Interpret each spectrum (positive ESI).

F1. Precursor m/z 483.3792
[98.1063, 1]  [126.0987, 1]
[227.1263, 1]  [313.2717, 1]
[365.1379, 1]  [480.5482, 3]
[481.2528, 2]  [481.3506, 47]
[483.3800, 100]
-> Best ion formula, uncertain: C30H52NaO3+. A better scan would help confirm this. Retention 7.7 min.

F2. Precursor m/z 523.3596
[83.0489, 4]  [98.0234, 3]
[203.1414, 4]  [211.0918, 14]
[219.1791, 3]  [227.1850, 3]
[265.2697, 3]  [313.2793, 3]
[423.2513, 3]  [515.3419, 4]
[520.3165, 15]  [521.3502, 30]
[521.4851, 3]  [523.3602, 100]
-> Best ion formula, uncertain: C28H52NaO7+. A better scan would help confirm this. Retention 7.7 min.

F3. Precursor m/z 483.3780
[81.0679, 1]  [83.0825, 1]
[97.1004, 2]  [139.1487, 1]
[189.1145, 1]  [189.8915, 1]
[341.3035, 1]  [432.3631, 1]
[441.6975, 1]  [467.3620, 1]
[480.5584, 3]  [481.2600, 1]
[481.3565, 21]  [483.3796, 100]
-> Best ion formula, uncertain: C30H52NaO3+. A better scan would help confirm this. Retention 7.7 min.

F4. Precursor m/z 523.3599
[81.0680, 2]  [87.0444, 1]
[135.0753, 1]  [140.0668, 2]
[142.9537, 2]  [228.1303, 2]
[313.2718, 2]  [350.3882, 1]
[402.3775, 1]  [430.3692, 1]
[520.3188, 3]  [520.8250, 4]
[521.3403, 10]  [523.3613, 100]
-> Best ion formula, uncertain: C30H51O7+. A better scan would help confirm this. Retention 7.7 min.

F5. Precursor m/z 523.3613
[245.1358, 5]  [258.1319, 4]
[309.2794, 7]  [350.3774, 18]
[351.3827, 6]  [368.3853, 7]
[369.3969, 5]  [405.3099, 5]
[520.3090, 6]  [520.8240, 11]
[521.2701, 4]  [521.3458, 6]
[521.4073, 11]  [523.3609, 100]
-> Best ion formula, uncertain: C30H51O7+. A better scan would help confirm this. Retention 7.7 min.

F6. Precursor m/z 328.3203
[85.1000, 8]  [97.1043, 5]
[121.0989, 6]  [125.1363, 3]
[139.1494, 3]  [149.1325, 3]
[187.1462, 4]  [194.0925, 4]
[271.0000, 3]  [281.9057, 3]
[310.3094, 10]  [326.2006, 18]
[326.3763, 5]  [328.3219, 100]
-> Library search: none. No confident formula. Neutral losses: H2O to 310.3094. Retention 7.8 min.

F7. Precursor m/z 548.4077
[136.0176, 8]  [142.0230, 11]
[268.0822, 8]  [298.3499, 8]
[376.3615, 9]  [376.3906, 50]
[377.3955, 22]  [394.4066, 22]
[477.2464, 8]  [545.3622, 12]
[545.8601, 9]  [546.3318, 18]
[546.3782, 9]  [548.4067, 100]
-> Best ion formula, uncertain: C29H59NO6P+. This spectrum alone may not be enough to confirm it. Retention 7.8 min.

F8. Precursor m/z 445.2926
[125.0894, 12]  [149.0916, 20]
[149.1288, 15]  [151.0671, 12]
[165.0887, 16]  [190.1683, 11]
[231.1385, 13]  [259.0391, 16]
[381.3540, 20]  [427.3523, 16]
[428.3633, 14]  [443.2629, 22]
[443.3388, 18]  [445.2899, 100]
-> Best ion formula, uncertain: C25H42NaO5+. Another ion of the same compound would help confirm this. Retention 7.8 min.

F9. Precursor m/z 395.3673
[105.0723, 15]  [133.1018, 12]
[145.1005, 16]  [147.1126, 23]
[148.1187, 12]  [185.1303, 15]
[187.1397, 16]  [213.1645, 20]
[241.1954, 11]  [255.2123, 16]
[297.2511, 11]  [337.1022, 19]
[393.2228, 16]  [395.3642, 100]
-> Best ion formula, uncertain: C29H47+. A better scan would help confirm this. Retention 7.8 min.

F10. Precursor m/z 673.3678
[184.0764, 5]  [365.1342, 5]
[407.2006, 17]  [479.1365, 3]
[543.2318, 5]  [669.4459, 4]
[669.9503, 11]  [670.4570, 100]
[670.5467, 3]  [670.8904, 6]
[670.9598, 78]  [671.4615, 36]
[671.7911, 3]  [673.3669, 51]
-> Best ion formula, uncertain: C39H54NaO8+. Another ion of the same compound would help confirm this. Some main peaks are unassigned, so the spectrum may be mixed. Retention 7.9 min.

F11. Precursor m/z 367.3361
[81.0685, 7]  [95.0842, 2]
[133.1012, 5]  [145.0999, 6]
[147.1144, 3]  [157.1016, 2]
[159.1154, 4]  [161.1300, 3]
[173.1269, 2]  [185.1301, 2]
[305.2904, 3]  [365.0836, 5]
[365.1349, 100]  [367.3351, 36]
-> Ion formula C27H43+; adduct and structure open. A better scan would help confirm this. Some main peaks are unassigned, so the spectrum may be mixed. Retention 7.9 min.

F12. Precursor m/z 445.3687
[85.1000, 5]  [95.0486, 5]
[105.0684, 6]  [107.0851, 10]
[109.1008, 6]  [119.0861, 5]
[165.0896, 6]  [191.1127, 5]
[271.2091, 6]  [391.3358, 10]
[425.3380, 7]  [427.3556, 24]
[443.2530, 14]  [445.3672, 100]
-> Ion formula C29H49O3+; adduct and structure open. A better scan would help confirm this. Retention 7.9 min.

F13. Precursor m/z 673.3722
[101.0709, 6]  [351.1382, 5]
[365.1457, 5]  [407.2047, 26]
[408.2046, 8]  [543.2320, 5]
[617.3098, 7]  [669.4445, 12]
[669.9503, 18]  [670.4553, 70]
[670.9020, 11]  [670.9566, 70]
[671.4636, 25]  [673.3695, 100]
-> Best ion formula, uncertain: C39H54NaO8+. Another ion of the same compound would help confirm this. Some main peaks are unassigned, so the spectrum may be mixed. Retention 7.9 min.

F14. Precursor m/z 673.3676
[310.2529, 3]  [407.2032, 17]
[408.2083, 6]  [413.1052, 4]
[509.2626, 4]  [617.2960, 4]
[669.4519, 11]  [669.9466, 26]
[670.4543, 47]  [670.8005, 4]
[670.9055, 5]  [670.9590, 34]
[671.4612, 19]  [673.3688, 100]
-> Best ion formula, uncertain: C39H54NaO8+. Another ion of the same compound would help confirm this. Some main peaks are unassigned, so the spectrum may be mixed. Retention 7.9 min.

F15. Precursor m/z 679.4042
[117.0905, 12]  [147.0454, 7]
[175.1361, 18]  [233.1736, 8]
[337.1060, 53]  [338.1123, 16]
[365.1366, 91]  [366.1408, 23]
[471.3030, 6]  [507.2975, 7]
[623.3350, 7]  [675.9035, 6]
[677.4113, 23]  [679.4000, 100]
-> Best ion formula, uncertain: C37H59O11+. A better scan would help confirm this. Confidence 0.78. Retention 8.0 min.
Annotated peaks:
679.4000 C37H59O11+ (precursor)
365.1366 C22H21O5+
337.1060 C20H17O5+
233.1736 C12H25O4+
117.0905 C6H13O2+

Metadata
Species: Homo sapiens
Instrument: maXis
Sample metadata: material: feces
Data set: Danone fermentation study
Keywords: fecal, fermentation, fermented foods
